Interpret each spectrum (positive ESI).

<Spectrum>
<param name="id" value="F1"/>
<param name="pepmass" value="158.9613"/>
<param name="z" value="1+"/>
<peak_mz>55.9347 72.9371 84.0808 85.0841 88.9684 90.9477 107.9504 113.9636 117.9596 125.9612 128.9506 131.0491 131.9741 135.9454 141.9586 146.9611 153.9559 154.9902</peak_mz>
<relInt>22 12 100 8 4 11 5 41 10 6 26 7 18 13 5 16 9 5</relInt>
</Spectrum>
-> Likely inorganic or metal-containing ion. Eluted at 1.6 min.

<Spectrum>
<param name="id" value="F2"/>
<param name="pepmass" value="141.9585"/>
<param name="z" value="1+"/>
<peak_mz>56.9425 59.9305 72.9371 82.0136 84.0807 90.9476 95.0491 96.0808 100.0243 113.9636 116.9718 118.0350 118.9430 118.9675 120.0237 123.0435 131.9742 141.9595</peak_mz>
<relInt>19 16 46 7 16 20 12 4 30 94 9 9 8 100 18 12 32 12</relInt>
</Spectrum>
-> Likely inorganic or metal-containing ion. A better scan would help confirm this. Eluted at 1.6 min.

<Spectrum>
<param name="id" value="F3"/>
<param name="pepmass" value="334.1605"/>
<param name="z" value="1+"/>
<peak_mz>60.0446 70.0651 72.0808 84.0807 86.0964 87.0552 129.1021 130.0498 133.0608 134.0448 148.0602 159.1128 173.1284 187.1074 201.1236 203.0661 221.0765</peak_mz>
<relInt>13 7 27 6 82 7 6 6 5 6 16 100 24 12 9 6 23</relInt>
<ann>"C2H6NO+" "C4H8N+" "C4H10N+" "C5H10N+" "C5H12N+" "C3H7N2O+" "C6H13N2O+" "C5H8NO3+" "C4H9N2O3+" "C4H8NO4+" "C5H10NO4+" "C7H15N2O2+" "C8H17N2O2+" "C8H15N2O3+" "C9H17N2O3+" "C7H11N2O5+" "C7H13N2O6+"</ann>
</Spectrum>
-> C13H24N3O7+; most likely C13H23N3O7 as [M+H]+. No structure assigned. Likely class: Polypeptides. Eluted at 1.6 min.
Possible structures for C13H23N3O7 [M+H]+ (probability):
- Ile-Ser-Asp, CCC(C)C(N)C(=O)NC(CO)C(=O)NC(CC(=O)O)C(=O)O: 4%
- Ile-Asp-Ser, CCC(C)C(N)C(=O)NC(CC(=O)O)C(=O)NC(CO)C(=O)O: 3%
- Leu-Ser-Asp, CC(C)CC(N)C(=O)NC(CO)C(=O)NC(CC(=O)O)C(=O)O: 3%
- something else: 90%

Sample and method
Source given for the study: Mammalia
Instrument: Q Exactive
Extract: 50% methanol
Material: in vitro digested food
Method: LC-MS/MS, Q Exactive, DDA
Title: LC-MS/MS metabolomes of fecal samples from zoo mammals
Keywords: Feces
